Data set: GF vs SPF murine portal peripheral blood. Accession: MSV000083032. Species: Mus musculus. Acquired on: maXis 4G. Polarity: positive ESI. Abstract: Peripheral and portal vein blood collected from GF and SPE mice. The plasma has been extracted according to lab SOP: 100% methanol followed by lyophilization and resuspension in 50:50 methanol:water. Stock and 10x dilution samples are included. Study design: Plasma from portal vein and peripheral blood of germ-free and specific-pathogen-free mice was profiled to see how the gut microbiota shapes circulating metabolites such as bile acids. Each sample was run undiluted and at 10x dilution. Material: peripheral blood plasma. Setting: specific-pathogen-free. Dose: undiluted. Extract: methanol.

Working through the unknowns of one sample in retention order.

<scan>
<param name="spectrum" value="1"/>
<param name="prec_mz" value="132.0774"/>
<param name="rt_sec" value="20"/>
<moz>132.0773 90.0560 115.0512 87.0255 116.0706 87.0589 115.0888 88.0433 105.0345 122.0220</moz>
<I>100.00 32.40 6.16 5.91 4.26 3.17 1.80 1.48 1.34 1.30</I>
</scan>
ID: [M+H]+ of C4H9N3O2, probably Creatine, CN(CC(=O)O)C(=N)N. Likely class: Carboxylic acids and derivatives. This scan alone may not settle the call.
Peak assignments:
- 132.0773 precursor
- 115.0512 C4H7N2O2+ (loss of NH3)
- 90.0560 C3H8NO2+ (loss of CH2N2)
Possible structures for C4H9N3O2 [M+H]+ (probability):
- 75% Creatine, CN(CC(=O)O)C(=N)N
- 25% something else

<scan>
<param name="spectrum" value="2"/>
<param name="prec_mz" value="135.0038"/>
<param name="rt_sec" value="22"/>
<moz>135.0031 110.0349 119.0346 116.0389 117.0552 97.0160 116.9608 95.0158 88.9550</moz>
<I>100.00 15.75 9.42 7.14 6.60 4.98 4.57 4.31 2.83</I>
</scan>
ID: Unknown.

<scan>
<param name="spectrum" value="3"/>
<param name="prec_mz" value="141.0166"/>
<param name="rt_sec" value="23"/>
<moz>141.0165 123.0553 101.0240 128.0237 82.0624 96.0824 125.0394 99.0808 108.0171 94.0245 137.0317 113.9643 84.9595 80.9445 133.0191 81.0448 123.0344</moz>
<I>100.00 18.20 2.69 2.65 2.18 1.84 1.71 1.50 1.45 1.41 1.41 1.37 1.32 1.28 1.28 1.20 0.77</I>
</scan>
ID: Fragments with one fitting formula: 101.0240 C4H5O3+.

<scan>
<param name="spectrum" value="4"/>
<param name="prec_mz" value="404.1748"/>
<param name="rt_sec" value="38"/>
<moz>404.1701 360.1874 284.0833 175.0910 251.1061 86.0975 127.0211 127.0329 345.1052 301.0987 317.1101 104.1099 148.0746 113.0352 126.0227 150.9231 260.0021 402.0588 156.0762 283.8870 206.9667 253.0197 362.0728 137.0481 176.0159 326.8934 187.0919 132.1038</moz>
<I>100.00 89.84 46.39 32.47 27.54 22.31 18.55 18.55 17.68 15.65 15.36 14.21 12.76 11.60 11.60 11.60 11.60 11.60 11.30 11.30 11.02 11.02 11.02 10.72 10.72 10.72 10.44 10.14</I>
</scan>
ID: Precursor loses CO2 to 360.1874. Fragments with one fitting formula: 113.0352 C4H5N2O2+, 86.0975 C5H12N+. Often a marker: 86.0975 (leucine or isoleucine immonium); isomers are possible.

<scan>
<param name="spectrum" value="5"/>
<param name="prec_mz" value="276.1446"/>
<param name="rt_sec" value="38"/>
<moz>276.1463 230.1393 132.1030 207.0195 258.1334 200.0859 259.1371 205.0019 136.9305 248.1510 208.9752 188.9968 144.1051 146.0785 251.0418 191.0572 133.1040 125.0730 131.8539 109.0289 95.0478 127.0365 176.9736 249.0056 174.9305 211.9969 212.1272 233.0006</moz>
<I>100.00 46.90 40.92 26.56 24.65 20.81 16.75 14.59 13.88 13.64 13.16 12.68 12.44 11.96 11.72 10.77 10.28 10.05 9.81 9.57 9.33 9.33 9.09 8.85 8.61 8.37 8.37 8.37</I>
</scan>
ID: Best ion formula, uncertain: C12H22NO6+.

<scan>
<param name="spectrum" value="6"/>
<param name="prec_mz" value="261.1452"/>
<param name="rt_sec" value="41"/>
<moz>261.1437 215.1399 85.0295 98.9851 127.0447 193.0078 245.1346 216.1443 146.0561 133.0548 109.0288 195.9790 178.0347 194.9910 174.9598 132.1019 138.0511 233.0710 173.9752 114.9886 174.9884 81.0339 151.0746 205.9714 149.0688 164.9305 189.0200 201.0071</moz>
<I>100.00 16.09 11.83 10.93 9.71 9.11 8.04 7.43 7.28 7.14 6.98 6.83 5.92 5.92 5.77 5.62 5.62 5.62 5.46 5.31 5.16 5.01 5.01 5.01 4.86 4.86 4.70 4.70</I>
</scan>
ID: Precursor loses CH2O2 to 215.1399. Fragments with one fitting formula: 109.0288 C6H5O2+, 85.0295 C4H5O2+, 81.0339 C5H5O+.

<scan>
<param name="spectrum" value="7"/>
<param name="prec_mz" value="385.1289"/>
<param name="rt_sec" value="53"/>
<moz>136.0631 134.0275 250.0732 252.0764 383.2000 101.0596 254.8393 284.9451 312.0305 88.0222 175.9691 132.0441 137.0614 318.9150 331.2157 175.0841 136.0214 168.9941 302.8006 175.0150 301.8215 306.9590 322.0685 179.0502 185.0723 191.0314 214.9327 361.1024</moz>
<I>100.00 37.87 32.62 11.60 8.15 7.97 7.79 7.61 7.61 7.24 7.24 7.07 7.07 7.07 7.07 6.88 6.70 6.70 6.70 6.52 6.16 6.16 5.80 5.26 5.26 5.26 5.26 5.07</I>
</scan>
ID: [M+H]+ of C14H20N6O5S; best candidate, uncertain: S-adenosylhomocysteine, Nc1ncnc2c1ncn2C1OC(CSCCC(N)C(=O)O)C(O)C1O.
Peak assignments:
- 175.0841 C5H11N4O3+
- 136.0631 C5H6N5+
- 136.0214 C7H6NS+
- 134.0275 C4H8NO2S+
- 101.0596 C5H9O2+
- 88.0222 C3H6NS+
Possible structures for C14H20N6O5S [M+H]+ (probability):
- 56% S-adenosylhomocysteine, Nc1ncnc2c1ncn2C1OC(CSCCC(N)C(=O)O)C(O)C1O
- 4% Nc1ncnc2c1ncn2C1OC(C(S)CCC(N)C(=O)O)C(O)C1O
- 40% something else

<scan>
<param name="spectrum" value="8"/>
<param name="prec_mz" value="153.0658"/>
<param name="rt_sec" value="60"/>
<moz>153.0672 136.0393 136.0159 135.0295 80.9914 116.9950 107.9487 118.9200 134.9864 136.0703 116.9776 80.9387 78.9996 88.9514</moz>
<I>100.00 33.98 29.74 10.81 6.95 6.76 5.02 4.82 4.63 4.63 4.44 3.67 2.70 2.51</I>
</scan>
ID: [M+H]+ of C7H8N2O2; a weak lead is N1-Methyl-4-pyridone-3-carboxamide, Cn1ccc(=O)c(C(N)=O)c1 or something close to it.

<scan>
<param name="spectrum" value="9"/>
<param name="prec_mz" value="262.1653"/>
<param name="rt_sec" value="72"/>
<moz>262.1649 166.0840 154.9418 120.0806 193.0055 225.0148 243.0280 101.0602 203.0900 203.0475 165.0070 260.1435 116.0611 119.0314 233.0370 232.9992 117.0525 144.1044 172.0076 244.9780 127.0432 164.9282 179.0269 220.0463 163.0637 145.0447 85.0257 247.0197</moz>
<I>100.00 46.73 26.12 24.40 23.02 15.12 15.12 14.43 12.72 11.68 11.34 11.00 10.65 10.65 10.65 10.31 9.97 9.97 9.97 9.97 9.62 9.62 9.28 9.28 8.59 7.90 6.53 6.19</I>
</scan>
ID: Best ion formula, uncertain: C12H24NO5+. The call may need more than this one scan.

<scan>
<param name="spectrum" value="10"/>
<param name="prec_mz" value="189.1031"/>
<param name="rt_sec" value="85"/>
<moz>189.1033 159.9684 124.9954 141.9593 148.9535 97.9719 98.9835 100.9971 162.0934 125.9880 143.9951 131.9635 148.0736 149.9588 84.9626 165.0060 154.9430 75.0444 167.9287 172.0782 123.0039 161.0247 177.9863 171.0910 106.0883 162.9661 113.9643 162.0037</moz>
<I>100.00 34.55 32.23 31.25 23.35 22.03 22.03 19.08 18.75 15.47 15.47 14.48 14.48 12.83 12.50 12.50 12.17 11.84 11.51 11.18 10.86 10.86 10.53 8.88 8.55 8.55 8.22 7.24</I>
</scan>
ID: Precursor loses NH3 to 172.0782, HCN to 162.0934.

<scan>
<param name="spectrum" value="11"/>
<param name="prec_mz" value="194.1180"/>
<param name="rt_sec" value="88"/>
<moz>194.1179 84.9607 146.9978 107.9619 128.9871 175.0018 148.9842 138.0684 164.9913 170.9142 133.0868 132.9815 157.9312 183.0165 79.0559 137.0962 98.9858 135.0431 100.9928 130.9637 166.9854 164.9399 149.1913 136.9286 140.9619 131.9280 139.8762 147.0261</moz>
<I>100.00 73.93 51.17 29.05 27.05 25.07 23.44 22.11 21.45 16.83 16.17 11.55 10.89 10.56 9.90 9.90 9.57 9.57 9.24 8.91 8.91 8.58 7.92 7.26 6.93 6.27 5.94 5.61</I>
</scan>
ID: Best ion formula, uncertain: C11H16NO2+. Much of the strong signal is not assigned to this ion.

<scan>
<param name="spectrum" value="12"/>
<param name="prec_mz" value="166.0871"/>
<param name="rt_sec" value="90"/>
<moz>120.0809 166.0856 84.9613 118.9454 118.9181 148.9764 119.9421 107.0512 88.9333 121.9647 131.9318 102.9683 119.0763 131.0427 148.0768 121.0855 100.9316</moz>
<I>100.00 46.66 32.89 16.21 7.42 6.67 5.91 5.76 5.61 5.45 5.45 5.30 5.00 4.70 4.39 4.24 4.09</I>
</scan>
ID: The ion is C9H12NO2+. This scan alone may not settle the call.
Peak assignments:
- 166.0856 precursor
- 148.0768 C9H10NO+ (loss of H2O)
- 120.0809 C8H10N+ (loss of CH2O2)
Possible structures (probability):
- 20% Cinnamic acid, O=C(O)C=Cc1ccccc1 as [M+NH4]+
- 7% Phenylalanine, NC(Cc1ccccc1)C(=O)O as [M+H]+
- 73% something else

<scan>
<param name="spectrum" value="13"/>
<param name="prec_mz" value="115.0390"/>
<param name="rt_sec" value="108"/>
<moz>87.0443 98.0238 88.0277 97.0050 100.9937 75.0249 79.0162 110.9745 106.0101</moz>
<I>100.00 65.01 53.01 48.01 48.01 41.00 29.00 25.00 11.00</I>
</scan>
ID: Ion C5H7O3+, likely [M+H]+ of C5H6O3; structure open.

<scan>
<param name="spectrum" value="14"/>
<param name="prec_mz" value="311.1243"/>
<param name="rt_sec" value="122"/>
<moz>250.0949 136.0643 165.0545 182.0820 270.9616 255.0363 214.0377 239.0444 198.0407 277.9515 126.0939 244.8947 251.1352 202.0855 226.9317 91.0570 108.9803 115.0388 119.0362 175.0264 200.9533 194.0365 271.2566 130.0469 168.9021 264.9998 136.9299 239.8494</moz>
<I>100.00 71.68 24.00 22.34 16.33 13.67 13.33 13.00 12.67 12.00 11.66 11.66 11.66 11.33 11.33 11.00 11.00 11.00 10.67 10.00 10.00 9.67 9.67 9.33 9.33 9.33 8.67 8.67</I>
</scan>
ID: Best ion formula, uncertain: C14H19N2O6+. This scan alone may not settle the call.

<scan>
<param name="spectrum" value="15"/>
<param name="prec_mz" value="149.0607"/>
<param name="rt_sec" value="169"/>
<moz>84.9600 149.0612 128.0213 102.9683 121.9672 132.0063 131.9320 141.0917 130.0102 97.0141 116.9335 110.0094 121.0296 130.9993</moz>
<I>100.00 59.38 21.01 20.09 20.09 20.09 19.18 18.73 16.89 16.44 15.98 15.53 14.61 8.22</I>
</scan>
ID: Precursor loses C2H4 to 121.0296.

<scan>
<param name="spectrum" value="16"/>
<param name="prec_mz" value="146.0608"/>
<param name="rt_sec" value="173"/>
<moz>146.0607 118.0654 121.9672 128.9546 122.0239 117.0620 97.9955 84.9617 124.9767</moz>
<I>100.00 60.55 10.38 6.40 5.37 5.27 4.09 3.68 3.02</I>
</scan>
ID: Best ion formula, uncertain: C9H8NO+. This scan alone may not settle the call.
Peak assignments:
- 146.0607 precursor
- 118.0654 C8H8N+ (loss of CO)

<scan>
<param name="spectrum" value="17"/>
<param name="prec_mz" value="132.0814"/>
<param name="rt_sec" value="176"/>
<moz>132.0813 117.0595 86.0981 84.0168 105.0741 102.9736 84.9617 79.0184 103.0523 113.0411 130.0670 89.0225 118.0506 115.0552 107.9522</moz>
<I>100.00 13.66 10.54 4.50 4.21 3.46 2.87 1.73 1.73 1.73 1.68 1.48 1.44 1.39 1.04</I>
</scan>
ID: Best ion formula, uncertain: C9H10N+. This scan alone may not settle the call.

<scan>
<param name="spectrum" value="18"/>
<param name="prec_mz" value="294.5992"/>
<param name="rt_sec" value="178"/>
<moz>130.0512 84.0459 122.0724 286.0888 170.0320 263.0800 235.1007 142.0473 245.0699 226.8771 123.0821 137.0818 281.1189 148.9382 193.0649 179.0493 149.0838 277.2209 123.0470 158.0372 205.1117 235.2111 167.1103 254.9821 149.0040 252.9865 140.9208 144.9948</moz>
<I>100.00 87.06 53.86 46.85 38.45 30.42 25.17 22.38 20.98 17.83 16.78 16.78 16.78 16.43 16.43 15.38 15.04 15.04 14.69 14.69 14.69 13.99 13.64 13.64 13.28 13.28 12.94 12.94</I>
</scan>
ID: No annotation.

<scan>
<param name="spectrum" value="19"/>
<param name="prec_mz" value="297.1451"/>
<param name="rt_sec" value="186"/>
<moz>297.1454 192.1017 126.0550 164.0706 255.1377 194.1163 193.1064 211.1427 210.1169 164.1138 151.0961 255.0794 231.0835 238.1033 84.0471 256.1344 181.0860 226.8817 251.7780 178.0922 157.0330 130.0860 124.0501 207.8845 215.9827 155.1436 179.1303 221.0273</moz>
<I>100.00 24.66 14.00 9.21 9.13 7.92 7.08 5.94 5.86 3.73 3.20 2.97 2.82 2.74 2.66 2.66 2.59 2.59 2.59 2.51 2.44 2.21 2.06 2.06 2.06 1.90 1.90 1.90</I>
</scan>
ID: Best ion formula, uncertain: C14H21N2O5+. This scan alone may not settle the call.
